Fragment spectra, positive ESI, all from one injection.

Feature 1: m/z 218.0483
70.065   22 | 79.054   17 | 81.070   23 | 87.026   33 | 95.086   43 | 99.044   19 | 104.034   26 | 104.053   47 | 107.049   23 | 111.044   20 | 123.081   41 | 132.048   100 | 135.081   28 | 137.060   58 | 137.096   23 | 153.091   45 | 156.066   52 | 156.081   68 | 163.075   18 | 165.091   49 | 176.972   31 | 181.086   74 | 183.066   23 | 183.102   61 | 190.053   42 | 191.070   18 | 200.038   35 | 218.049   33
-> Ion formula probably C8H12NO4S+. A better scan would help confirm this. Estimated probability 0.71. RT 1.0 min.
Assigned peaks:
  70.065: C4H8N+
  79.054: C6H7+
  81.070: C6H9+
  87.026: C4H7S+
  95.086: C7H11+
  99.044: C5H7O2+
  104.034: C3H6NO3+
  104.053: C4H10NS+
  107.049: C7H7O+
  111.044: C6H7O2+
  123.081: C8H11O+ loss of HNO3S
  132.048: C5H10NOS+ loss of C3H2O3
  137.060: C8H9O2+ loss of H3NO2S
  156.066: C7H10NO3+ loss of CH2OS
  190.053: C7H12NO3S+ loss of CO
  200.038: C8H10NO3S+ loss of H2O
  218.049: C8H12NO4S+ (precursor)

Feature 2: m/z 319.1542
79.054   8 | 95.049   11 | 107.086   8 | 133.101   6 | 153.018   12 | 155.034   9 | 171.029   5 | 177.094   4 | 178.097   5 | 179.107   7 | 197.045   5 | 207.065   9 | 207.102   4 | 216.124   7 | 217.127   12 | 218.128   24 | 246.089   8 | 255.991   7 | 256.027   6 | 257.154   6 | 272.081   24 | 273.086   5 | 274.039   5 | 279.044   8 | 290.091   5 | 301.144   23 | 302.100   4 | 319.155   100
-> Ion C18H23O5+, likely [M+H]+ of C18H22O5; structure open. A better scan would help confirm this. Estimated probability 0.86. RT 1.1 min.
Assigned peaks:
  79.054: C6H7+
  95.049: C6H7O+
  107.086: C8H11+
  133.101: C10H13+
  153.018: C7H5O4+
  155.034: C7H7O4+
  171.029: C7H7O5+
  179.107: C11H15O2+
  197.045: C9H9O5+
  207.065: C11H11O4+
  207.102: C12H15O3+
  246.089: C14H14O4+•
  257.154: C17H21O2+ loss of CH2O3
  301.144: C18H21O4+ loss of H2O
  319.155: C18H23O5+ (precursor)

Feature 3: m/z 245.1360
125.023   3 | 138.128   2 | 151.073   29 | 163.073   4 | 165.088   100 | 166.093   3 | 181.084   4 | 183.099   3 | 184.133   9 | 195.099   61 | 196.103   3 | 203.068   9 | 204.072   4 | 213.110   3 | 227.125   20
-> Ion formula probably C8H17N6O3+. Estimated probability 0.70. RT 1.1 min.
Ranked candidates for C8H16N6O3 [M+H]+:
  COCNc1nc(NCO)nc(NCOC)n1: 30%
  COCN(COC)c1nc(N)nc(NCO)n1: 18%
  none of these: 52%
Assigned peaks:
  165.088: C6H9N6+ loss of C2H8O3
  195.099: C7H11N6O+ loss of CH6O2
  227.125: C8H15N6O2+ loss of H2O

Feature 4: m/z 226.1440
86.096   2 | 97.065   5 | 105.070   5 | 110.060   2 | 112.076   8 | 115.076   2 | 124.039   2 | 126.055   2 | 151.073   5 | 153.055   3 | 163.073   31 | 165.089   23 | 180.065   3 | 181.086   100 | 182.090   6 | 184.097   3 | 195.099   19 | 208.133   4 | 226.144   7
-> Ion formula probably C12H20NO3+. Estimated probability 0.71. RT 1.1 min.
Assigned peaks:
  97.065: C6H9O+
  105.070: C8H9+
  112.076: C6H10NO+
  181.086: C10H13O3+ loss of C2H7N
  208.133: C12H18NO2+ loss of H2O
  226.144: C12H20NO3+ (precursor)

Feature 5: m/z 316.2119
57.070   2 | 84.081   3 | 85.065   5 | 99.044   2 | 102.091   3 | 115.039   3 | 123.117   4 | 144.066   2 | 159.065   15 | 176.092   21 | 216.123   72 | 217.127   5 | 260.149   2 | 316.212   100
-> Tentatively COC(=O)CCC(=O)OCCN1C(C)(C)CC(O)CC1(C)C (C16H29NO5, [M+H]+). Estimated probability 0.66. RT 1.1 min.
Ranked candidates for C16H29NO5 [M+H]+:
  COC(=O)CCC(=O)OCCN1C(C)(C)CC(O)CC1(C)C: 66%
  C=C(CC(=O)OC)OOCCN1C(C)(C)CC(O)CC1(C)C: 6%
  COC(=O)CCC(=O)OCCN1C(C)(C)CCC(O)C1(C)C: 3%
  none of these: 25%
Assigned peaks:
  85.065: C5H9O+
  102.091: C5H12NO+
  115.039: C5H7O3+
  123.117: C9H15+
  159.065: C7H11O4+
  176.092: C7H14NO4+
  216.123: C10H18NO4+
  316.212: C16H30NO5+ (precursor)

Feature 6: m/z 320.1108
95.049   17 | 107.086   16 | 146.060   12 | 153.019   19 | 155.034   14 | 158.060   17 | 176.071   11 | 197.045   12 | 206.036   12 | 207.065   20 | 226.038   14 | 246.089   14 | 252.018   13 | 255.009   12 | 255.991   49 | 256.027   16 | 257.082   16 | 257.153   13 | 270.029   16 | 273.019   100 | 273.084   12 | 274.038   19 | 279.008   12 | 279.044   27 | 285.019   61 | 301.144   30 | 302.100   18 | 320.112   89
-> Likely iron adduct ion: FeC13H28O3S+. Estimated probability 0.62. RT 1.1 min.

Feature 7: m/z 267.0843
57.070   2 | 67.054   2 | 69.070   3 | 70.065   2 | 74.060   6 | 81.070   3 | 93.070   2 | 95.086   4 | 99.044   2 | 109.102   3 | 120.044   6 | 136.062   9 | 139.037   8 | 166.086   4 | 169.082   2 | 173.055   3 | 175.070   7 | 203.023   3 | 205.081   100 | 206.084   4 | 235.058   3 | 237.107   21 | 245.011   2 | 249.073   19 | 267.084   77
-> Ion C11H16NaO6+, likely [M+Na]+ of C11H16O6; structure open. Much of the strong signal is not assigned to this ion. RT 1.0 min.

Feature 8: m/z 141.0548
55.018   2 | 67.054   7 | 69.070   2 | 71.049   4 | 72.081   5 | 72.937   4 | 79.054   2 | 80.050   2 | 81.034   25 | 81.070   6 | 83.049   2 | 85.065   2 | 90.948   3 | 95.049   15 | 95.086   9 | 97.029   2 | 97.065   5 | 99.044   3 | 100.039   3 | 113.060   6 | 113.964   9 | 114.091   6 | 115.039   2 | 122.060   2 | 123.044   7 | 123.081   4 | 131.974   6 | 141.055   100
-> Ion formula probably C7H9O3+. Estimated probability 0.90. RT 1.1 min.
Assigned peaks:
  55.018: C3H3O+ loss of C4H6O2
  67.054: C5H7+ loss of C2H2O3
  69.070: C5H9+ loss of C2O3
  71.049: C4H7O+ loss of C3H2O2
  79.054: C6H7+ loss of CH2O3
  81.034: C5H5O+ loss of C2H4O2
  83.049: C5H7O+ loss of C2H2O2
  85.065: C5H9O+ loss of C2O2
  95.049: C6H7O+ loss of CH2O2
  97.029: C5H5O2+ loss of C2H4O
  97.065: C6H9O+ loss of CO2
  99.044: C5H7O2+ loss of C2H2O
  113.060: C6H9O2+ loss of CO
  115.039: C5H7O3+ loss of C2H2
  123.044: C7H7O2+ loss of H2O
  141.055: C7H9O3+ (precursor)

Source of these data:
Acquired on: Q Exactive
Sample: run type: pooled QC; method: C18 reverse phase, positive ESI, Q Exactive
Study: Chemical and Genetic Fungal Diversity
MassIVE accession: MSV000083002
